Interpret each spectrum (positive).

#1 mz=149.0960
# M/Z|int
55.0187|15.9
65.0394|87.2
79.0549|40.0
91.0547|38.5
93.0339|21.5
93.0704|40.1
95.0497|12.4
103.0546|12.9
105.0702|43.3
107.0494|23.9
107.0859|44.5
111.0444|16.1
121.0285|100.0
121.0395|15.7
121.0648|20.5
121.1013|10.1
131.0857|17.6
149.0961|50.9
Composition C10H13O+; not identified further. Confidence 1.00. CE 27.5.
Fragment ions: 55.0187 C3H3O+ loss of C7H10; 65.0394 C5H5+ loss of C5H8O; 79.0549 C6H7+ loss of C4H6O; 91.0547 C7H7+ loss of C3H6O; 93.0339 C6H5O+ loss of C4H8; 93.0704 C7H9+ loss of C3H4O; 95.0497 C6H7O+ loss of C4H6; 103.0546 C8H7+ loss of C2H6O; 105.0702 C8H9+ loss of C2H4O; 107.0494 C7H7O+ loss of C3H6; 107.0859 C8H11+ loss of C2H2O; 121.0648 C8H9O+ loss of C2H4; 121.1013 C9H13+ loss of CO; 131.0857 C10H11+ loss of H2O; 149.0961 C10H13O+ precursor

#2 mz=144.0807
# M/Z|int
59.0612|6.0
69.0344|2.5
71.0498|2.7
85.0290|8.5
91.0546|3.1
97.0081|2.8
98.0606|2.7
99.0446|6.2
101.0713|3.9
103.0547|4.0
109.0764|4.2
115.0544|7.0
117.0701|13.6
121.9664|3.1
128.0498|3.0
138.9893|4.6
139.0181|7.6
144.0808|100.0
Ion formula probably C10H10N+. CE 27.5.

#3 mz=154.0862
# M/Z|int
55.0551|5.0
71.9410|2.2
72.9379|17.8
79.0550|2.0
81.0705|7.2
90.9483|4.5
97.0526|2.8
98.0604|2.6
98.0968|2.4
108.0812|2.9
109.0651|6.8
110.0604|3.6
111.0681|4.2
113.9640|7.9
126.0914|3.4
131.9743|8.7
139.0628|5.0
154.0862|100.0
Composition C8H12NO2+; not identified further. Confidence 0.98. CE 27.5.
Fragment ions: 55.0551 C4H7+ loss of C4H5NO2; 79.0550 C6H7+ loss of C2H5NO2; 81.0705 C6H9+ loss of C2H3NO2; 98.0604 C5H8NO+ loss of C3H4O; 98.0968 C6H12N+ loss of C2O2; 108.0812 C7H10N+ loss of CH2O2; 109.0651 C7H9O+ loss of CH3NO; 110.0604 C6H8NO+ loss of C2H4O; 126.0914 C7H12NO+ loss of CO; 139.0628 C7H9NO2+•; 154.0862 C8H12NO2+ precursor

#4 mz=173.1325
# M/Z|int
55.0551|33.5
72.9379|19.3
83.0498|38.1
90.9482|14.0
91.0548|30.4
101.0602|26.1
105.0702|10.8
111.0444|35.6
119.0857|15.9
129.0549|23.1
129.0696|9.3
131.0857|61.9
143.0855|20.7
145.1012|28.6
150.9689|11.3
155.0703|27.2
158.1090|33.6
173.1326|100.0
Ion formula probably C13H17+. The call may need more than this one scan. Confidence 0.77. CE 27.5.
Fragment ions: 55.0551 C4H7+; 91.0548 C7H7+ loss of C6H10; 105.0702 C8H9+ loss of C5H8; 119.0857 C9H11+ loss of C4H6; 129.0696 C10H9+ loss of C3H8; 131.0857 C10H11+ loss of C3H6; 143.0855 C11H11+ loss of C2H6; 145.1012 C11H13+ loss of C2H4; 158.1090 C12H14+•; 173.1326 C13H17+ precursor
Possible structures (probability): 1,1,6-Trimethyl-1,2-dihydronaphthalene, Cc1ccc2c(c1)C=CCC2(C)C as [M+H]+, p=0.13; 4,6,7-trimethyl-1,2,3,4-tetrahydronaphthalen-1-ol, Cc1cc2c(cc1C)C(O)CCC2C as [M+H-H2O]+, p=0.07; 2,2,4,7-tetramethyl-1,3-dihydroinden-1-ol, Cc1ccc(C)c2c1CC(C)(C)C2O as [M+H-H2O]+, p=0.03; not listed, p=0.77

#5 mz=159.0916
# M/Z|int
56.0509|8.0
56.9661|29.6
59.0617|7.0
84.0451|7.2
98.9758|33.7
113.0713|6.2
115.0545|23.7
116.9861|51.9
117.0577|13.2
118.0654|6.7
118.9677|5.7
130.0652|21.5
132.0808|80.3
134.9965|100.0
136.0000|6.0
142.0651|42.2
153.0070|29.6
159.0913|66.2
Likely formula C10H10N2 ([M+H]+, ion C10H11N2+). CE 27.5.

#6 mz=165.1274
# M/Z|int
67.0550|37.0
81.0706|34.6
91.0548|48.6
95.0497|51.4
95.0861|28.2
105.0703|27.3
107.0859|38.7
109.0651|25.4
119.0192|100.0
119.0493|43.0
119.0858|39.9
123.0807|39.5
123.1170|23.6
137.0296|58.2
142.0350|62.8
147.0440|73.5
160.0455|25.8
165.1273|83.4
Losses from the precursor: C2H2O to 123.1170, C3H6 to 123.0807, C2H6O to 119.0858, C4H8 to 109.0651. Fragments with one fitting formula: 123.1170 C9H15+, 123.0807 C8H11O+, 119.0858 C9H11+, 109.0651 C7H9O+, 107.0859 C8H11+, 105.0703 C8H9+. No formula scored well. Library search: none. CE 27.5.

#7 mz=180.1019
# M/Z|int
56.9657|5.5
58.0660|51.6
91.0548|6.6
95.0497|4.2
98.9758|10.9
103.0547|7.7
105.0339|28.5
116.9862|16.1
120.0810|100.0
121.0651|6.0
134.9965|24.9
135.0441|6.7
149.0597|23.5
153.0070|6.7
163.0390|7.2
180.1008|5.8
Likely formula C10H13NO2 ([M+H]+, ion C10H14NO2+). Confidence 0.90. CE 27.5.
Fragment ions: 58.0660 C3H8N+; 91.0548 C7H7+ loss of C3H7NO2; 95.0497 C6H7O+ loss of C4H7NO; 103.0547 C8H7+ loss of C2H7NO2; 105.0339 C7H5O+ loss of C3H9NO; 120.0810 C8H10N+ loss of C2H4O2; 121.0651 C8H9O+ loss of C2H5NO; 135.0441 C8H7O2+ loss of C2H7N; 149.0597 C9H9O2+ loss of CH5N; 180.1008 C10H14NO2+ precursor
Possible structures for C10H13NO2 [M+H]+ (probability): Methyl l-phenylalaninate, COC(=O)C(N)Cc1ccccc1, p=0.10; not listed, p=0.90

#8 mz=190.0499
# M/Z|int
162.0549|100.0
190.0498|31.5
Tentatively Kynurenic acid, O=C(O)c1cc(=O)c2ccccc2[nH]1 (C10H7NO3, [M+H]+). Confidence 0.52. CE 27.5.
Fragment ions: 162.0549 C9H8NO2+ loss of CO; 190.0498 C10H8NO3+ precursor
Possible structures for C10H7NO3 [M+H]+ (probability): Kynurenic acid, O=C(O)c1cc(=O)c2ccccc2[nH]1, p=0.52; 8-hydroxy-2-quinolinecarboxylic acid, O=C(O)c1ccc2cccc(O)c2n1, p=0.07; not listed, p=0.41

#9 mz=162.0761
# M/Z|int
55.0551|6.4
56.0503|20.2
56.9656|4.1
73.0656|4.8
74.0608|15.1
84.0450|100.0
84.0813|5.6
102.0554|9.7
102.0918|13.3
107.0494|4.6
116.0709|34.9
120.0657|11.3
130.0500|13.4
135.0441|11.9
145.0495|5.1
[M+H]+ of C6H11NO4, probably Glutamic acid gamma methyl ester, COC(=O)CCC(N)C(=O)O. Class: Carboxylic acids and derivatives. Confidence 0.82. CE 27.5.
Fragment ions: 55.0551 C4H7+; 56.0503 C3H6N+; 73.0656 C4H9O+ loss of C2H3NO3; 74.0608 C3H8NO+ loss of C3H4O3; 84.0450 C4H6NO+ loss of C2H6O3; 84.0813 C5H10N+ loss of CH2O4; 102.0554 C4H8NO2+ loss of C2H4O2; 116.0709 C5H10NO2+ loss of CH2O2; 120.0657 C4H10NO3+ loss of C2H2O; 130.0500 C5H8NO3+ loss of CH4O; 145.0495 C6H9O4+ loss of NH3
Possible structures for C6H11NO4 [M+H]+ (probability): Glutamic acid gamma methyl ester, COC(=O)CCC(N)C(=O)O, p=0.82; not listed, p=0.18

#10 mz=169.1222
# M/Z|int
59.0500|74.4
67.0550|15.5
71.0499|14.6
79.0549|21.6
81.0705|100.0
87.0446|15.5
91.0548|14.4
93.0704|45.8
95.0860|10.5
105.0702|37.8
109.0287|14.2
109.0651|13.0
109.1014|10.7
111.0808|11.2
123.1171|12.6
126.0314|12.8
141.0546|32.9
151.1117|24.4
Likely formula C10H16O2 ([M+H]+, ion C10H17O2+). Confidence 0.77. CE 27.5.
Fragment ions: 59.0500 C3H7O+; 67.0550 C5H7+; 71.0499 C4H7O+ loss of C6H10O; 79.0549 C6H7+ loss of C4H10O2; 81.0705 C6H9+ loss of C4H8O2; 87.0446 C4H7O2+ loss of C6H10; 91.0548 C7H7+ loss of C3H10O2; 93.0704 C7H9+ loss of C3H8O2; 95.0860 C7H11+ loss of C3H6O2; 105.0702 C8H9+ loss of C2H8O2; 109.0651 C7H9O+ loss of C3H8O; 109.1014 C8H13+ loss of C2H4O2; 111.0808 C7H11O+ loss of C3H6O; 123.1171 C9H15+ loss of CH2O2; 151.1117 C10H15O+ loss of H2O

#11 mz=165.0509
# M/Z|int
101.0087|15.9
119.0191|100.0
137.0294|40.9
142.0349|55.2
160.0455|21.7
Likely magnesium adduct ion: MgC6H9N2O2+. Confidence 0.76. CE 27.5.

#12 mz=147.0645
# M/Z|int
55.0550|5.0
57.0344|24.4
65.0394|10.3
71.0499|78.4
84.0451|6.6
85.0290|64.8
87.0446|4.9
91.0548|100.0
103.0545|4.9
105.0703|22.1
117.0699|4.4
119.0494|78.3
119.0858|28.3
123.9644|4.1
No formula scored well. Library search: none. CE 27.5.

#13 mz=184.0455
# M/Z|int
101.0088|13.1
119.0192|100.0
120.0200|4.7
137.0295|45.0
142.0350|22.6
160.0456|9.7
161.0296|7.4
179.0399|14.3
Likely magnesium adduct ion: MgC6H10NO4+. Confidence 0.63. CE 27.5.

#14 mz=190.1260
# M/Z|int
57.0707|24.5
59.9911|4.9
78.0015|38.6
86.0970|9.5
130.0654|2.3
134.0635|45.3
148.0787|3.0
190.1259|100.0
Likely formula C9H19NOS ([M+H]+, ion C9H20NOS+). Confidence 0.85. CE 27.5.
Fragment ions: 57.0707 C4H9+; 59.9911 CH2NS+; 78.0015 CH4NOS+; 86.0970 C5H12N+; 134.0635 C5H12NOS+ loss of C4H8; 148.0787 C6H14NOS+ loss of C3H6; 190.1259 C9H20NOS+ precursor

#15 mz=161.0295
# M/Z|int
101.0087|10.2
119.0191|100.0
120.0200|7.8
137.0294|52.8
Likely magnesium adduct ion: MgC4H9O5+. Confidence 0.83. CE 27.5.

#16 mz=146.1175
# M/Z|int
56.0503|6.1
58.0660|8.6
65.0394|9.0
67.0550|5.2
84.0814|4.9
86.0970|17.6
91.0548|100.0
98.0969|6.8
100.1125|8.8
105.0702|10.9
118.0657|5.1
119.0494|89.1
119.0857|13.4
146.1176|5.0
Ion formula probably C7H16NO2+. The call may need more than this one scan. Some main peaks are unassigned, so the spectrum may be mixed. CE 27.5.

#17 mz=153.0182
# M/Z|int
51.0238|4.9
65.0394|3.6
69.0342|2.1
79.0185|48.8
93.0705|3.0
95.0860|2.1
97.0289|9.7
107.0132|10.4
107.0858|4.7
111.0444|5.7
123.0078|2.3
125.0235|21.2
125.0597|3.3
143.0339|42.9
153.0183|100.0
[M+H-H2O]+ of C7H6O5, probably Gallic acid, O=C(O)c1cc(O)c(O)c(O)c1. Confidence 0.78. CE 27.5.
Fragment ions: 51.0238 C4H3+; 65.0394 C5H5+ loss of C2O4; 69.0342 C4H5O+ loss of C3O3; 79.0185 C5H3O+ loss of C2H2O3; 97.0289 C5H5O2+ loss of C2O2; 125.0235 C6H5O3+ loss of CO; 153.0183 C7H5O4+ precursor
Possible structures for C7H6O5 [M+H-H2O]+ (probability): Gallic acid, O=C(O)c1cc(O)c(O)c(O)c1, p=0.78; not listed, p=0.22

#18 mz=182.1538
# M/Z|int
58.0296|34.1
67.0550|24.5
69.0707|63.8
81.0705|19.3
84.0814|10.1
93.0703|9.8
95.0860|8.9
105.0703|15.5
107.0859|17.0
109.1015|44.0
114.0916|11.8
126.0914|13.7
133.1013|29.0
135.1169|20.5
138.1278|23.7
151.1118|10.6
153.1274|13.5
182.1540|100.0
Likely formula C11H19NO ([M+H]+, ion C11H20NO+). Confidence 0.84. CE 27.5.
Fragment ions: 58.0296 C2H4NO+; 67.0550 C5H7+; 69.0707 C5H9+; 81.0705 C6H9+; 84.0814 C5H10N+ loss of C6H10O; 93.0703 C7H9+ loss of C4H11NO; 95.0860 C7H11+ loss of C4H9NO; 105.0703 C8H9+ loss of C3H11NO; 107.0859 C8H11+ loss of C3H9NO; 109.1015 C8H13+ loss of C3H7NO; 114.0916 C6H12NO+ loss of C5H8; 126.0914 C7H12NO+ loss of C4H8; 133.1013 C10H13+ loss of CH7NO; 135.1169 C10H15+ loss of CH5NO; 138.1278 C9H16N+ loss of C2H4O; 151.1118 C10H15O+ loss of CH5N; 153.1274 C10H17O+ loss of CH3N; 182.1540 C11H20NO+ precursor

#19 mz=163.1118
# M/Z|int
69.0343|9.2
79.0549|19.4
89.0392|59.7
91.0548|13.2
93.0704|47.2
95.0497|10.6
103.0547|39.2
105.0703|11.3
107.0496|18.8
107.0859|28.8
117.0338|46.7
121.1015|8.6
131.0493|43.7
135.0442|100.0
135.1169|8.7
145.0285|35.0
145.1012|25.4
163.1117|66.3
Composition C11H15O+; not identified further. Confidence 1.00. CE 27.5.
Fragment ions: 69.0343 C4H5O+ loss of C7H10; 79.0549 C6H7+ loss of C5H8O; 89.0392 C7H5+ loss of C4H10O; 91.0548 C7H7+ loss of C4H8O; 93.0704 C7H9+ loss of C4H6O; 95.0497 C6H7O+ loss of C5H8; 103.0547 C8H7+ loss of C3H8O; 105.0703 C8H9+ loss of C3H6O; 107.0496 C7H7O+ loss of C4H8; 107.0859 C8H11+ loss of C3H4O; 121.1015 C9H13+ loss of C2H2O; 135.1169 C10H15+ loss of CO; 145.1012 C11H13+ loss of H2O; 163.1117 C11H15O+ precursor

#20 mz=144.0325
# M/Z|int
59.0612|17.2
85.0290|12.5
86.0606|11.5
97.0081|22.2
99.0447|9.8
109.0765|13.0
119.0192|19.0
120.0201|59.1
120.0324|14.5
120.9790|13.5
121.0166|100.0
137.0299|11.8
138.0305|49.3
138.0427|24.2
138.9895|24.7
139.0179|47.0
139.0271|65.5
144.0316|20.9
No formula scored well. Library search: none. CE 27.5.

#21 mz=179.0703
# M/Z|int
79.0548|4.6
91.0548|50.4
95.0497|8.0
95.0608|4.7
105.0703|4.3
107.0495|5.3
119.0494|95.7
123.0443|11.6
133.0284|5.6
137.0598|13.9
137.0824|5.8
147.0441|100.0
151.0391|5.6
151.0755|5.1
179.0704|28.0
Tentatively Methyl 4-hydroxycinnamate, COC(=O)C=Cc1ccc(O)cc1 (C10H10O3, [M+H]+). Confidence 0.66. CE 27.5.
Fragment ions: 79.0548 C6H7+; 91.0548 C7H7+ loss of C3H4O3; 95.0497 C6H7O+ loss of C4H4O2; 105.0703 C8H9+ loss of C2H2O3; 107.0495 C7H7O+ loss of C3H4O2; 119.0494 C8H7O+ loss of C2H4O2; 123.0443 C7H7O2+ loss of C3H4O; 133.0284 C8H5O2+ loss of C2H6O; 137.0598 C8H9O2+ loss of C2H2O; 147.0441 C9H7O2+ loss of CH4O; 151.0391 C8H7O3+ loss of C2H4; 151.0755 C9H11O2+ loss of CO; 179.0704 C10H11O3+ precursor
Possible structures for C10H10O3 [M+H]+ (probability): Methyl 4-hydroxycinnamate, COC(=O)C=Cc1ccc(O)cc1, p=0.66; not listed, p=0.34

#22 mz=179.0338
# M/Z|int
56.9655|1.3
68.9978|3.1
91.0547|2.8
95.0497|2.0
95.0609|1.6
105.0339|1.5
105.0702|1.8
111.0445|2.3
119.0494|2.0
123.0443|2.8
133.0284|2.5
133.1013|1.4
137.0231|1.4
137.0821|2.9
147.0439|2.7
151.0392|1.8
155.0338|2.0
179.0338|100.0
Likely formula C9H6O4 ([M+H]+, ion C9H7O4+). CE 27.5.

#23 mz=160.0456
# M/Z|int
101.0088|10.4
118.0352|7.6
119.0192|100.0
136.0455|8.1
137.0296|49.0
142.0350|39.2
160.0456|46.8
Likely magnesium adduct ion: MgC4H10NO4+. Confidence 0.59. CE 27.5.

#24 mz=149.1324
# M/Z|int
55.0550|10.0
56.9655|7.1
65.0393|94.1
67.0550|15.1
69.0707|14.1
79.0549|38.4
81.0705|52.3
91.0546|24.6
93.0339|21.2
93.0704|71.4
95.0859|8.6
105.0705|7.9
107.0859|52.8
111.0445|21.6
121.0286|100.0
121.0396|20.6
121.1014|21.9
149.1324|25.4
Composition C11H17+; not identified further. Confidence 1.00. CE 27.5.
Fragment ions: 55.0550 C4H7+ loss of C7H10; 65.0393 C5H5+ loss of C6H12; 67.0550 C5H7+ loss of C6H10; 69.0707 C5H9+ loss of C6H8; 79.0549 C6H7+ loss of C5H10; 81.0705 C6H9+ loss of C5H8; 91.0546 C7H7+ loss of C4H10; 93.0704 C7H9+ loss of C4H8; 95.0859 C7H11+ loss of C4H6; 105.0705 C8H9+ loss of C3H8; 107.0859 C8H11+ loss of C3H6; 121.1014 C9H13+ loss of C2H4; 149.1324 C11H17+ precursor

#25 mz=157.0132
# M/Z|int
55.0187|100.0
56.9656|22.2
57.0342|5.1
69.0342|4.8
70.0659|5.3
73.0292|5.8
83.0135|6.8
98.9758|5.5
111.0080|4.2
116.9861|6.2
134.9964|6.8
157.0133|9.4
Ion formula probably C6H5O5+. Confidence 0.68. CE 27.5.
Fragment ions: 55.0187 C3H3O+; 57.0342 C3H5O+ loss of C3O4; 69.0342 C4H5O+ loss of C2O4; 73.0292 C3H5O2+ loss of C3O3; 83.0135 C4H3O2+ loss of C2H2O3; 111.0080 C5H3O3+ loss of CH2O2; 157.0133 C6H5O5+ precursor
Possible structures (probability): O=CC(O)C1OC(=O)C(O)=C1O as [M+H-H2O]+, p=0.05; Glucaro-1,4-lactone, O=C1OC(C(O)C(=O)O)C(O)C1O as [M+H-2H2O]+, p=0.05; not listed, p=0.90

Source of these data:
Species named by the depositors: Cheniella glauca
MS platform: Q Exactive
Dataset: Reference metabolome of Cheniella glauca, several tissues, redundant spectra removed
